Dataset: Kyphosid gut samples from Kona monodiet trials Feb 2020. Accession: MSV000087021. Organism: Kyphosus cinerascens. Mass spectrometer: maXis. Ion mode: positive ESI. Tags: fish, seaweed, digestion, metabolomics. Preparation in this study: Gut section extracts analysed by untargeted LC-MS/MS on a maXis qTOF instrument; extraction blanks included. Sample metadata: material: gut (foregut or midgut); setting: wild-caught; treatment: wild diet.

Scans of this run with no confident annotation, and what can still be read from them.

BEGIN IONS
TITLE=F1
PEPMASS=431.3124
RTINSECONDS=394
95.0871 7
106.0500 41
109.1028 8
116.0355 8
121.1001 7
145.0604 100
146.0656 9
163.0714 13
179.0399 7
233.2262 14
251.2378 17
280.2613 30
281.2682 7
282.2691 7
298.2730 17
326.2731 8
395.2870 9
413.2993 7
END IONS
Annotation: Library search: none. No confident formula. By mass alone: 145.0604 C5H9N2O3+, 106.0500 C3H8NO3+.

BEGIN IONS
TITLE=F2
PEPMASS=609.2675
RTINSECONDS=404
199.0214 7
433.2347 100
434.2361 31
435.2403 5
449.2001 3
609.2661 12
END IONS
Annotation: C32H42NaO10+; most likely C32H42O10 as [M+Na]+. No structure assigned. (p = 0.88).
Assigned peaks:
  m/z 199.0214 C6H8NaO6+
  m/z 433.2347 C26H34NaO4+ (loss of C6H8O6)
  m/z 609.2661 C32H42NaO10+ precursor

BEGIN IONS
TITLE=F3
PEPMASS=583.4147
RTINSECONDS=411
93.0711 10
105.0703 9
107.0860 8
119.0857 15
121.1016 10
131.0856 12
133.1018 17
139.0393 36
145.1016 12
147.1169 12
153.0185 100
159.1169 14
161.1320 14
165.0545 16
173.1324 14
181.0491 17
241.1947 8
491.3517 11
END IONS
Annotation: Best ion formula, uncertain: C40H55O3+. Another ion of the same compound would help confirm this. (p = 0.54).
Assigned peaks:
  m/z 105.0703 C8H9+
  m/z 107.0860 C8H11+
  m/z 119.0857 C9H11+
  m/z 121.1016 C9H13+
  m/z 131.0856 C10H11+
  m/z 133.1018 C10H13+
  m/z 139.0393 C7H7O3+
  m/z 145.1016 C11H13+
  m/z 147.1169 C11H15+
  m/z 159.1169 C12H15+
  m/z 161.1320 C12H17+
  m/z 165.0545 C9H9O3+
  m/z 173.1324 C13H17+
  m/z 241.1947 C18H25+
  m/z 491.3517 C33H47O3+ (loss of C7H8)

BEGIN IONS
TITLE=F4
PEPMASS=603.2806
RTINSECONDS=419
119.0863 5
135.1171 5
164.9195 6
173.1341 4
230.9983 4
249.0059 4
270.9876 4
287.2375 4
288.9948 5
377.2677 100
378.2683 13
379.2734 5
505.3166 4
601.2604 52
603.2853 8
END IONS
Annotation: Probably SQMG 18:2, C27H48O11S, as [M+Na]+. (p = 0.73).
Assigned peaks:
  m/z 119.0863 C9H11+
  m/z 135.1171 C10H15+
  m/z 249.0059 C8H9O7S+
  m/z 377.2677 C21H38NaO4+
  m/z 603.2853 C27H48NaO11S+ precursor

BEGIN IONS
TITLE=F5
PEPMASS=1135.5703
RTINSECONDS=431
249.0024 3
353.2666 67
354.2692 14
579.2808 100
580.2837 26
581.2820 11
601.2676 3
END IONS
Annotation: Best ion formula, uncertain: C50H96NaO22S2+. Much of the strong signal is not assigned to this ion.

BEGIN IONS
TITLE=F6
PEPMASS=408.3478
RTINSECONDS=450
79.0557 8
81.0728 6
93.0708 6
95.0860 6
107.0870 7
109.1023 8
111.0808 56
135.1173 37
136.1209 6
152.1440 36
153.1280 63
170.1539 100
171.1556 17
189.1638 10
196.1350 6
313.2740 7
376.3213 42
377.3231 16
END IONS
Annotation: C25H46NO3+; most likely C25H45NO3 as [M+H]+. No structure assigned. (p = 0.78).
Assigned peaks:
  m/z 93.0708 C7H9+
  m/z 95.0860 C7H11+
  m/z 111.0808 C7H11O+
  m/z 135.1173 C10H15+
  m/z 152.1440 C10H18N+
  m/z 153.1280 C10H17O+
  m/z 170.1539 C10H20NO+
  m/z 189.1638 C14H21+
  m/z 313.2740 C19H37O3+ (loss of C6H9N)
  m/z 376.3213 C24H42NO2+ (loss of CH4O)

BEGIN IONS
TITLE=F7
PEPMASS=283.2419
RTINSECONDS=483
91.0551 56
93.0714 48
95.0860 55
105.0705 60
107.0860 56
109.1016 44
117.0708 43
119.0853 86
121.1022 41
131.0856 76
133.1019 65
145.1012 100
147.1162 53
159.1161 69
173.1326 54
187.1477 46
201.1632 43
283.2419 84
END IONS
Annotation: Best ion formula, uncertain: C21H31+. (p = 0.54).
Assigned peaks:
  m/z 91.0551 C7H7+ (loss of C14H24)
  m/z 95.0860 C7H11+ (loss of C14H20)
  m/z 105.0705 C8H9+ (loss of C13H22)
  m/z 107.0860 C8H11+ (loss of C13H20)
  m/z 109.1016 C8H13+ (loss of C13H18)
  m/z 117.0708 C9H9+ (loss of C12H22)
  m/z 119.0853 C9H11+ (loss of C12H20)
  m/z 121.1022 C9H13+ (loss of C12H18)
  m/z 131.0856 C10H11+ (loss of C11H20)
  m/z 133.1019 C10H13+ (loss of C11H18)
  m/z 145.1012 C11H13+ (loss of C10H18)
  m/z 147.1162 C11H15+ (loss of C10H16)
  m/z 159.1161 C12H15+ (loss of C9H16)
  m/z 173.1326 C13H17+ (loss of C8H14)
  m/z 187.1477 C14H19+ (loss of C7H12)
  m/z 201.1632 C15H21+ (loss of C6H10)
  m/z 283.2419 C21H31+ precursor

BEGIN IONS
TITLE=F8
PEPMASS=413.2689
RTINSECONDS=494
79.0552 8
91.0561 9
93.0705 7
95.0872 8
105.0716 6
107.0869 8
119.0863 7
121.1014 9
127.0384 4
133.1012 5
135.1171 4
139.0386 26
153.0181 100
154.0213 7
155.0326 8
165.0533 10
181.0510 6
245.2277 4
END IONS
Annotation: [M+H]+ of C26H36O4; a weak lead is Moniliferanone B, CCCCCC=CCC=CCC=CCC=CCCCC(=O)c1c(O)cc(O)cc1O or something close to it. (p = 0.52).
Assigned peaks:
  m/z 79.0552 C6H7+
  m/z 93.0705 C7H9+
  m/z 119.0863 C9H11+
  m/z 121.1014 C9H13+
  m/z 127.0384 C6H7O3+
  m/z 133.1012 C10H13+
  m/z 135.1171 C10H15+
  m/z 139.0386 C7H7O3+
  m/z 153.0181 C7H5O4+
Ranked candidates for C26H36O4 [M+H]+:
  Moniliferanone B, CCCCCC=CCC=CCC=CCC=CCCCC(=O)c1c(O)cc(O)cc1O, p=42%
  not listed, p=58%
